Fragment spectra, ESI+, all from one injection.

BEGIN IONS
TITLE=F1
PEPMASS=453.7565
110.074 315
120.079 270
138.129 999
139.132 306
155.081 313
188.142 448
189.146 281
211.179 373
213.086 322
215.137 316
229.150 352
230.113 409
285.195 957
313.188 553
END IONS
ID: Fragments with one fitting formula: 138.129 C9H16N+. RT 5.3 min.

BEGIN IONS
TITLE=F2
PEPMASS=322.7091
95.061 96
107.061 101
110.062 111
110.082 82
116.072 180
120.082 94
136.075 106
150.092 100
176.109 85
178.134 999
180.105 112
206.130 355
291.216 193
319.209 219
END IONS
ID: Fragments with one fitting formula: 116.072 C5H10NO2+. RT 5.4 min.

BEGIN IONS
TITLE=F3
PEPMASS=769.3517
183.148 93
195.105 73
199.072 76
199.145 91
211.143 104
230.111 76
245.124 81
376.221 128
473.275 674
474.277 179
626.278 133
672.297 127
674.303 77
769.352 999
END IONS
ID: Likely formula C39H50N6O9 ([M+Na]+, ion C39H50N6NaO9+). This ion alone may not settle the call. RT 5.4 min.
Peak assignments: m/z 769.352 C39H50N6NaO9+ precursor | m/z 183.148 C8H20N2NaO+

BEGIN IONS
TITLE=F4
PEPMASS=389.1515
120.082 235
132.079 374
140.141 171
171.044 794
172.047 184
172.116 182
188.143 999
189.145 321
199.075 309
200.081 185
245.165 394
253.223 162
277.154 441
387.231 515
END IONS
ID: Likely formula C20H24N2O4S ([M+H]+, ion C20H25N2O4S+). This scan alone may not settle the call. RT 5.4 min.
Structure candidates for C20H24N2O4S [M+H]+, most likely first: 0.39 CCOc1ccc2ccccc2c1C(=O)N1CCN(S(=O)(=O)C2CC2)CC1 | 0.15 CCOc1ccc2ccccc2c1C(=O)NCC1NC(C(=O)O)C(C)(C)S1 | 0.06 C=CS(=O)(=O)NCC1CCN(C(=O)c2c(OCC)ccc3ccccc23)C1 | 0.40 none of these
Peak assignments: m/z 277.154 C15H21N2O3+ | m/z 245.165 C15H21N2O+ | m/z 188.143 C13H18N+ | m/z 172.116 C9H18NS+ | m/z 120.082 C8H10N+

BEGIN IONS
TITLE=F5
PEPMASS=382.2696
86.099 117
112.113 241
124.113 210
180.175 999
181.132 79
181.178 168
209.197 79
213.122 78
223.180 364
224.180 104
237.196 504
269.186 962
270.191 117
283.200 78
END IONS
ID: Best ion formula, uncertain: C20H36N3O4+. RT 5.5 min.
Structure candidates for C20H35N3O4 [M+H]+, most likely first: 0.39 CC(C)CC(N)C(=O)N1CCC(C(=O)NCC2CCC(C(=O)O)CC2)CC1 | 0.10 COC(=O)C1C2C(CN1C(=O)C(NC(=O)NC(C)(C)C)C(C)(C)C)C2(C)C | 0.51 none of these
Peak assignments: m/z 283.200 C15H27N2O3+ | m/z 269.186 C14H25N2O3+ | m/z 237.196 C14H25N2O+ | m/z 223.180 C13H23N2O+ | m/z 181.132 C10H17N2O+ | m/z 180.175 C12H22N+ | m/z 124.113 C8H14N+ | m/z 112.113 C7H14N+ | m/z 86.099 C5H12N+

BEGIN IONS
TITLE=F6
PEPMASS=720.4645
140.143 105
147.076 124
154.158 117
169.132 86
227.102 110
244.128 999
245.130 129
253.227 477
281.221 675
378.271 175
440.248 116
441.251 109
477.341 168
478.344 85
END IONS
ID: Fragments with one fitting formula: 154.158 C10H20N+, 147.076 C5H11N2O3+, 140.143 C9H18N+. RT 5.5 min.

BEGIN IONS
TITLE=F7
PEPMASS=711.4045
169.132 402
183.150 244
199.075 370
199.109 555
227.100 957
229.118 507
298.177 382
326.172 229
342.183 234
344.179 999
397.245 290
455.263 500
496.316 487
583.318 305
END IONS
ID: No confident match or formula. RT 5.5 min.

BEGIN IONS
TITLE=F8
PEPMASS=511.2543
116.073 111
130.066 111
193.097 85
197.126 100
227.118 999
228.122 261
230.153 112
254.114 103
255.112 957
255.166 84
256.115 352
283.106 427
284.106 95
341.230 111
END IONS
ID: Likely formula C27H34N4O6 ([M+H]+, ion C27H35N4O6+). This scan alone may not settle the call. RT 5.5 min.
Peak assignments: m/z 255.166 C8H23N4O5+ | m/z 254.114 C11H16N3O4+ | m/z 227.118 C14H15N2O+ | m/z 197.126 C5H17N4O4+ | m/z 193.097 C10H13N2O2+ | m/z 130.066 C9H8N+ | m/z 116.073 C5H10NO2+

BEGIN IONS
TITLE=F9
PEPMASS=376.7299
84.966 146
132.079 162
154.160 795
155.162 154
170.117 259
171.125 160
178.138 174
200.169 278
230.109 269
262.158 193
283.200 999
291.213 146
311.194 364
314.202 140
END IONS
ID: Fragments with one fitting formula: 154.160 C10H20N+. RT 5.6 min.

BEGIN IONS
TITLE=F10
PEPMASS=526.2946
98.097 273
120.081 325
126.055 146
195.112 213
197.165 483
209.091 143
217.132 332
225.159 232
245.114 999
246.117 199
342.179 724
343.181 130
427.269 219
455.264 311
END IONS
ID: Fragments with one fitting formula: 98.097 C6H12N+. RT 5.6 min.

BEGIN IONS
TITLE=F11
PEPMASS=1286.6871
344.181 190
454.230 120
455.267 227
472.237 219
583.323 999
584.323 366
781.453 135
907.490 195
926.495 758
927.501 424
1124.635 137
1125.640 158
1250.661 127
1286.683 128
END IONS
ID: Precursor loses 2 H2O to 1250.661, C6H10O5 to 1124.635. RT 5.6 min.

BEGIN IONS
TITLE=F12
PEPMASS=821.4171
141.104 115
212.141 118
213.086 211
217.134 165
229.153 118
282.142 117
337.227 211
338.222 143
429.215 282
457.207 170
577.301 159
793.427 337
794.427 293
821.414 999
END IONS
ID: Likely formula C41H56N8O10 ([M+H]+, ion C41H57N8O10+). This scan alone may not settle the call. RT 5.7 min.
Peak assignments: m/z 821.414 C41H57N8O10+ precursor | m/z 793.427 C40H57N8O9+ | m/z 282.142 C8H20N5O6+ | m/z 217.134 C13H17N2O+ | m/z 212.141 C10H18N3O2+ | m/z 141.104 C7H13N2O+

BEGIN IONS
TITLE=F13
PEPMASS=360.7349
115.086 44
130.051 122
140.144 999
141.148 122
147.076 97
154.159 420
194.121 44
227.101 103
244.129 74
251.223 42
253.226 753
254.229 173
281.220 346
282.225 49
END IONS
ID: Fragments with one fitting formula: 154.159 C10H20N+, 140.144 C9H18N+. RT 5.7 min.

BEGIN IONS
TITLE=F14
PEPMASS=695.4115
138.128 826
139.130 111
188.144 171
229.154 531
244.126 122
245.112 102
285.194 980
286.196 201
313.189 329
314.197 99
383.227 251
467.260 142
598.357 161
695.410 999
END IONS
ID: Unassigned. RT 5.7 min.

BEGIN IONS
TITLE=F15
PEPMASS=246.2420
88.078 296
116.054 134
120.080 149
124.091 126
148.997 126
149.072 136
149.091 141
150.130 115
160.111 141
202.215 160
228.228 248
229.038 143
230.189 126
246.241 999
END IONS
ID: Best ion formula, uncertain: C14H32NO2+. Some main peaks are unassigned, so the spectrum may be mixed. RT 5.7 min.

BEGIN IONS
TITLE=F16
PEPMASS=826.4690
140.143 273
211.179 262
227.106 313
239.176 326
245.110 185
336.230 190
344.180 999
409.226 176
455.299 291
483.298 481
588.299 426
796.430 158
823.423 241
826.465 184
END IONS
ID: Likely formula C42H63N7O10 ([M+H]+, ion C42H64N7O10+). This scan alone may not settle the call. RT 5.7 min.
Peak assignments: m/z 826.465 C42H64N7O10+ precursor | m/z 796.430 C40H58N7O10+ | m/z 239.176 C13H23N2O2+ | m/z 140.143 C9H18N+

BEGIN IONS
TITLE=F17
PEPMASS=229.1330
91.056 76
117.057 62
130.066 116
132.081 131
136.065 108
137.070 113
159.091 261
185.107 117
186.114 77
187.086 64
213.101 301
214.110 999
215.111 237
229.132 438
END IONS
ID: Likely Aureusimine B, CC(C)c1ncc(Cc2ccccc2)[nH]c1=O (C14H16N2O, [M+H]+). RT 5.7 min.
Structure candidates for C14H16N2O [M+H]+, most likely first: 0.70 Aureusimine B, CC(C)c1ncc(Cc2ccccc2)[nH]c1=O | 0.30 none of these
Peak assignments: m/z 229.132 C14H17N2O+ precursor | m/z 213.101 C13H13N2O+ | m/z 187.086 C11H11N2O+ | m/z 185.107 C12H13N2+ | m/z 159.091 C10H11N2+ | m/z 137.070 C7H9N2O+ (piece *c1cnc(C(C)C)c(=O)[nH]1) | m/z 132.081 C9H10N+ | m/z 130.066 C9H8N+ | m/z 91.056 C7H7+ benzyl/tropylium

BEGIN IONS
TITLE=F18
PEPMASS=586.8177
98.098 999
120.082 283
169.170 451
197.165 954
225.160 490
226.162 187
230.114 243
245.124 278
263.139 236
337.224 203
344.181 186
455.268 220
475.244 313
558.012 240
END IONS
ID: Fragments with one fitting formula: 169.170 C10H21N2+, 98.098 C6H12N+. RT 5.8 min.

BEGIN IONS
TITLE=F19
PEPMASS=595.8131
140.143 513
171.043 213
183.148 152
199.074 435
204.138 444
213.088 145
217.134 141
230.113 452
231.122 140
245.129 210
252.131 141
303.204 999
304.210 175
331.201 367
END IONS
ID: Fragments with one fitting formula: 140.143 C9H18N+. RT 5.8 min.

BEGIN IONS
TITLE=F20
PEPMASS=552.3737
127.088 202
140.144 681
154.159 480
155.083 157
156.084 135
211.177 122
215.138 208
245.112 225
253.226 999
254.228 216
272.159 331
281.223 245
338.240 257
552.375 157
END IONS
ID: Fragments with one fitting formula: 154.159 C10H20N+, 140.144 C9H18N+. RT 5.8 min.

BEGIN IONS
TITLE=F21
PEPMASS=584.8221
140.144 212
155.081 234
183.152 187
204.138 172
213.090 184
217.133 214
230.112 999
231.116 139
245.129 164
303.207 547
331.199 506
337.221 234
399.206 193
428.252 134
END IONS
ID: Fragments with one fitting formula: 140.144 C9H18N+. RT 5.8 min.

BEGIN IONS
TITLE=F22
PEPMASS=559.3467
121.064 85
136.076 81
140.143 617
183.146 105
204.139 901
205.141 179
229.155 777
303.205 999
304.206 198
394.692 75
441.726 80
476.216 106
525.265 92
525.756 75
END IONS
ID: Best ion formula, uncertain: C30H47N4O6+. RT 5.9 min.
Peak assignments: m/z 229.155 C11H21N2O3+ | m/z 204.139 C13H18NO+ | m/z 140.143 C9H18N+ | m/z 136.076 C8H10NO+ | m/z 121.064 C8H9O+

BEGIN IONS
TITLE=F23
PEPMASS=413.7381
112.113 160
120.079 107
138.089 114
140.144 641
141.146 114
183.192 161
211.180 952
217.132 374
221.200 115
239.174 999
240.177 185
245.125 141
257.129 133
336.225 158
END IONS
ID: Fragments with one fitting formula: 140.144 C9H18N+, 112.113 C7H14N+. RT 5.9 min.

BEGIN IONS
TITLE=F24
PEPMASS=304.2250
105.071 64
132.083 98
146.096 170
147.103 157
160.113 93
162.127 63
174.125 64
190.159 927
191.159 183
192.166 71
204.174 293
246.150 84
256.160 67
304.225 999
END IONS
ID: Tentative formulas, best first: C19H30NO2+, score 0.31. RT 5.9 min.

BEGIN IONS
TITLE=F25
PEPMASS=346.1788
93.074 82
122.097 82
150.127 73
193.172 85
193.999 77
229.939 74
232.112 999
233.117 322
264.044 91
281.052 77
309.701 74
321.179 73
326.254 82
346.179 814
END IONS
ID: Best ion formula, uncertain: C23H24NO2+. This scan alone may not settle the call. RT 6.0 min.
Peak assignments: m/z 346.179 C23H24NO2+ precursor | m/z 232.112 C17H14N+ | m/z 150.127 C10H16N+ | m/z 122.097 C8H12N+

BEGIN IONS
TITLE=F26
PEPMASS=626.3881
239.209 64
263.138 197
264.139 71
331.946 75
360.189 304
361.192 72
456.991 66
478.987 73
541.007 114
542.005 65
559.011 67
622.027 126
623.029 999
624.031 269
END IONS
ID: Best ion formula, uncertain: C34H52N5O6+. Some main peaks are unassigned, so the spectrum may be mixed. RT 6.1 min.

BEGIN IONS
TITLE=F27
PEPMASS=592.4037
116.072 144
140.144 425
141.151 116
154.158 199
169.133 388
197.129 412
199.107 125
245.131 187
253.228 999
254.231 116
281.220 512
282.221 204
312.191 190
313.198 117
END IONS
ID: Fragments with one fitting formula: 154.158 C10H20N+, 140.144 C9H18N+, 116.072 C5H10NO2+. RT 6.1 min.

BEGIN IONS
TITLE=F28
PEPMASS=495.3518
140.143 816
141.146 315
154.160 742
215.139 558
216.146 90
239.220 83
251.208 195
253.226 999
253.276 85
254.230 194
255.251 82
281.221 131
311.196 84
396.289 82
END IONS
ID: Fragments with one fitting formula: 154.160 C10H20N+, 140.143 C9H18N+. RT 6.1 min.

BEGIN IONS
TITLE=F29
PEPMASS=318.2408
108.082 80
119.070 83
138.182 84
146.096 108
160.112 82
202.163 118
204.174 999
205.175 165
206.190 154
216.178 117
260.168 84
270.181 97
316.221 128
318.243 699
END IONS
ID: Best ion formula, uncertain: C20H32NO2+. This scan alone may not settle the call. RT 6.1 min.
Peak assignments: m/z 318.243 C20H32NO2+ precursor | m/z 260.168 C16H22NO2+ | m/z 206.190 C14H24N+ | m/z 204.174 C14H22N+ | m/z 160.112 C11H14N+ | m/z 146.096 C10H12N+ | m/z 108.082 C7H10N+

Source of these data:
Acquired on: maxis
Preparation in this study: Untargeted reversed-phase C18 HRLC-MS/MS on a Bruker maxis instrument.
Study design: Untargeted metabolomics of two growth media, cation-adjusted Mueller-Hinton broth and RPMI, each with or without Staphylococcus aureus. The design compares culture against medium-only controls in each medium.
Run details: medium: RPMI; run type: medium control
Study: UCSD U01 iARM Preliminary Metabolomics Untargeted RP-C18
Tags: UCSD U01
Accession: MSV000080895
